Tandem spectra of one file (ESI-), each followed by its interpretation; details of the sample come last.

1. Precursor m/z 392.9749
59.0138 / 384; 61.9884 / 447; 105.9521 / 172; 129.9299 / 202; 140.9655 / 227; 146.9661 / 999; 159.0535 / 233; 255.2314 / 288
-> Probably not a sample metabolite as such: salt cluster ion, C6H9N2O12Na4-. tR 24.6 min. Collision energy 30.

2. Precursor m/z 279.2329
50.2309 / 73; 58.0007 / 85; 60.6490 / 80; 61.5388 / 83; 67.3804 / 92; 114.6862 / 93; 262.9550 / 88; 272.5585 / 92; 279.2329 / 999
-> Ion formula C18H31O2-; adduct and structure open. This scan alone may not settle the call. tR 24.6 min. Collision energy 30.

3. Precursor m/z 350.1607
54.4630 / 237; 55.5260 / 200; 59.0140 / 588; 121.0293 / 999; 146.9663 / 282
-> Tentative composition C18H24NO6-. This scan alone may not settle the call. The spectrum may be mixed. tR 24.5 min. Collision energy 30.
Assigned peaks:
m/z 121.0293 C7H5O2-
m/z 59.0140 C2H3O2-

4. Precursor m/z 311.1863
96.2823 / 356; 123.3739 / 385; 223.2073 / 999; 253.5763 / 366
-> Ion formula C17H27O5-; adduct and structure open. This scan alone may not settle the call. The spectrum may be mixed. tR 24.6 min. Collision energy 30.

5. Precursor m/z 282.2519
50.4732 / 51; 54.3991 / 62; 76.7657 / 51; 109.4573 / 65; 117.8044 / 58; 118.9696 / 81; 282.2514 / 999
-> Tentative composition C18H33O2-. The selected precursor is its M+1 isotope peak. tR 24.6 min. Collision energy 30.

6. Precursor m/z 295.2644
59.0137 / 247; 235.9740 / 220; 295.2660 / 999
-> Tentative composition C19H35O2-. This scan alone may not settle the call. The spectrum may be mixed. tR 24.5 min. Collision energy 30.
Assigned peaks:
m/z 295.2660 C19H35O2- (precursor)
m/z 59.0137 C2H3O2-

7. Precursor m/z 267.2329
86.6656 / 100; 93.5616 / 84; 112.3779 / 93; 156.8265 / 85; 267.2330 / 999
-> Tentative composition C17H31O2-. This scan alone may not settle the call. tR 24.6 min. Collision energy 30.

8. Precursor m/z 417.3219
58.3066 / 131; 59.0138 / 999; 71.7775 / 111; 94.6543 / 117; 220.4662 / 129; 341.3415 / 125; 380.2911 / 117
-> Ion formula C23H45O6-; adduct and structure open. tR 24.5 min. Collision energy 30.
Assigned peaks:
m/z 59.0138 C2H3O2-

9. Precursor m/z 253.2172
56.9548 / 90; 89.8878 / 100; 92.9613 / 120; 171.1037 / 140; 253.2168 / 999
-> Ion formula C16H29O2-; adduct and structure open. This scan alone may not settle the call. tR 24.6 min. Collision energy 30.

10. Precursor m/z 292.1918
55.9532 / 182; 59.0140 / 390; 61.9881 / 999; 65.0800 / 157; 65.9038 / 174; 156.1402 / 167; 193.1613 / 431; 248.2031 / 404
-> Tentative composition C17H26NO3-. Another ion of the same compound would help confirm this. The spectrum may be mixed. tR 24.6 min. Collision energy 30.
Assigned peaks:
m/z 156.1402 C9H18NO-
m/z 59.0140 C2H3O2-

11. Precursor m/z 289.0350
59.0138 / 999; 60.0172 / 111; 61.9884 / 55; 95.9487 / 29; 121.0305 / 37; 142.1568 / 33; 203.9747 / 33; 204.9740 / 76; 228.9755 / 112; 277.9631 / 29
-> Ranked ion formulas (unconfirmed): C14H9O7- (score 0.32, explains 27%). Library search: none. The spectrum may be mixed. tR 24.5 min. Collision energy 30.

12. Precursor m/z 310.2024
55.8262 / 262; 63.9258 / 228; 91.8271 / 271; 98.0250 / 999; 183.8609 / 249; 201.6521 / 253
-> Ion formula C17H28NO4-; adduct and structure open. This scan alone may not settle the call. Much of the strong signal is not assigned to this ion. tR 24.7 min. Collision energy 30.

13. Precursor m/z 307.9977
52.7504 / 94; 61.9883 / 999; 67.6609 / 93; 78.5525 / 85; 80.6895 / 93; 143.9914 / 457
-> Probably not a sample metabolite as such: salt cluster ion, C6H9NO9Na3-. tR 24.5 min. Collision energy 30.

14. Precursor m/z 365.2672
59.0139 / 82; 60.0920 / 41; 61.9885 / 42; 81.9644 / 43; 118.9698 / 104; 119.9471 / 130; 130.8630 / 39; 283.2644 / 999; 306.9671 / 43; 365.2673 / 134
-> Tentative composition C20H38NaO4-. Another ion of the same compound would help confirm this. tR 24.7 min. Collision energy 30.
Assigned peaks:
m/z 365.2673 C20H38NaO4- (precursor)
m/z 283.2644 C18H35O2- (C2H3NaO2 lost)
m/z 59.0139 C2H3O2-

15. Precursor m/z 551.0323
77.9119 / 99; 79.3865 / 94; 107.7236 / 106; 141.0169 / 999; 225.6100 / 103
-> Probably not a sample metabolite as such: salt cluster ion, C14H21O14Na6-. This scan alone may not settle the call. tR 24.5 min. Collision energy 30.

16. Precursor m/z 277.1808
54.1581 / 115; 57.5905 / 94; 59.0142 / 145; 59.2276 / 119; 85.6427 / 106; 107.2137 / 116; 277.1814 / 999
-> Ion formula C17H25O3-; adduct and structure open. This scan alone may not settle the call. tR 24.7 min. Collision energy 30.

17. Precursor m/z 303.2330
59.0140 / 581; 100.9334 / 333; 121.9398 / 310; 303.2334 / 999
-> Ion formula C20H31O2-; adduct and structure open. This scan alone may not settle the call. The spectrum may be mixed. tR 24.7 min. Collision energy 30.

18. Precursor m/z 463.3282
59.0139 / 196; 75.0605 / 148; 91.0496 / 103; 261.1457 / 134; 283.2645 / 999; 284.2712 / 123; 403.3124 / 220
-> Tentative composition C24H47O8-. Another ion of the same compound would help confirm this. tR 24.5 min. Collision energy 30.
Assigned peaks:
m/z 283.2645 C18H35O2-
m/z 59.0139 C2H3O2-

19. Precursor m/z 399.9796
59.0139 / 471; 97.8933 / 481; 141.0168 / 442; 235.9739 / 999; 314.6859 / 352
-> Likely inorganic or metal-containing ion. The spectrum may be mixed. tR 24.5 min. Collision energy 30.

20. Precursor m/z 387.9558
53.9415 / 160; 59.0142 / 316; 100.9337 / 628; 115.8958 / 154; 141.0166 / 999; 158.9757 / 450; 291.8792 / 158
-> Likely inorganic or metal-containing ion. This scan alone may not settle the call. The spectrum may be mixed. tR 24.4 min. Collision energy 30.

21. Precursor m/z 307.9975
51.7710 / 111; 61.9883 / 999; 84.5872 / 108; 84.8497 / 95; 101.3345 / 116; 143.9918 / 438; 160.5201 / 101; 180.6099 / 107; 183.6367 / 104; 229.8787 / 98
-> Probably not a sample metabolite as such: salt cluster ion, C6H9NO9Na3-. This scan alone may not settle the call. tR 24.6 min. Collision energy 30.

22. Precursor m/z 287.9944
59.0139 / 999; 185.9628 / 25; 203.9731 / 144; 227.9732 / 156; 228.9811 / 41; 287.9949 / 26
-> Losses from the precursor: C2H4O2 to 227.9732. Ranked ion formulas (unconfirmed): C8H8N3O5P2- (score 0.68, explains 100%); C6H11NO8PS- (score 0.25, explains 100%). Top candidate: [M-H]- of C8H9N3O5P2. If C8H8N3O5P2-: assigned ions: 227.9732 C6H4N3O3P2-, 203.9731 C4H4N3O3P2-, 59.0139 C2H3O2-. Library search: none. tR 24.6 min. Collision energy 30.

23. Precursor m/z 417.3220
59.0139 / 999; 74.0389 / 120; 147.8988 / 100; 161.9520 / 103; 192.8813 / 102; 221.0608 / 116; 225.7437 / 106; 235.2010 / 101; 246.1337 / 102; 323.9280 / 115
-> Ion formula C23H45O6-; adduct and structure open. This scan alone may not settle the call. tR 24.6 min. Collision energy 30.
Assigned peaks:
m/z 59.0139 C2H3O2-

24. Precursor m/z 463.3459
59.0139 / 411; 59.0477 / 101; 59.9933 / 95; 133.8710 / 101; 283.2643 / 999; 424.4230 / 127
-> Ranked ion formulas (unconfirmed): C25H51O5S- (score 0.13, explains 56%). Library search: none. tR 24.5 min. Collision energy 30.

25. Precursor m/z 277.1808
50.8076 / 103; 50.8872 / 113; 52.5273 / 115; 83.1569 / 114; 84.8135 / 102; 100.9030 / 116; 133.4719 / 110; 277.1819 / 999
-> Tentative composition C17H25O3-. This scan alone may not settle the call. tR 24.5 min. Collision energy 30.

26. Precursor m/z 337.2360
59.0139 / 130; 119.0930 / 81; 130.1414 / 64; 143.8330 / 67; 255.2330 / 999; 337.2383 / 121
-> Tentative composition C18H34NaO4-. Another ion of the same compound would help confirm this. tR 24.7 min. Collision energy 30.
Assigned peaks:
m/z 337.2383 C18H34NaO4- (precursor)
m/z 255.2330 C16H31O2- (C2H3NaO2 lost)
m/z 59.0139 C2H3O2-

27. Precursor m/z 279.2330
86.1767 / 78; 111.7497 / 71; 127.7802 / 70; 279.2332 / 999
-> Ion formula C18H31O2-; adduct and structure open. This scan alone may not settle the call. tR 24.5 min. Collision energy 30.

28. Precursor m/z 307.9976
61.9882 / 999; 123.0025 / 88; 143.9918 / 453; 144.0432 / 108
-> Probably not a sample metabolite as such: salt cluster ion, C6H9NO9Na3-. tR 24.7 min. Collision energy 30.

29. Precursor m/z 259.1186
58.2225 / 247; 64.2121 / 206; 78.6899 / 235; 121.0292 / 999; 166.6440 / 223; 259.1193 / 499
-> Ion formula C12H19O6-; adduct and structure open. This scan alone may not settle the call. tR 24.5 min. Collision energy 30.
Assigned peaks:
m/z 259.1193 C12H19O6- (precursor)
m/z 121.0292 C7H5O2-

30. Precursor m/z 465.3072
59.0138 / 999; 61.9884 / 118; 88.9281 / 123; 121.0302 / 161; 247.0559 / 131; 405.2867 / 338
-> Losses from the precursor: C2H4O2 to 405.2867. Ranked ion formulas (unconfirmed): C23H45O9- (score 0.23, explains 64%). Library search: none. tR 24.5 min. Collision energy 30.

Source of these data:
Organism or sample type: Caenorhabditis elegans
Mass spectrometer: Thermo Orbitrap ID-X Tribrid
Medium: NGM plates with OP50, 51 mM NaCl
Material: whole worms (day 1 adults)
Method: negative mode lipidomics, C18
Genotype: osm-8(dr170) mutant
Time: day 1 adult
This injection: sample source: C.Elegans tissue
Data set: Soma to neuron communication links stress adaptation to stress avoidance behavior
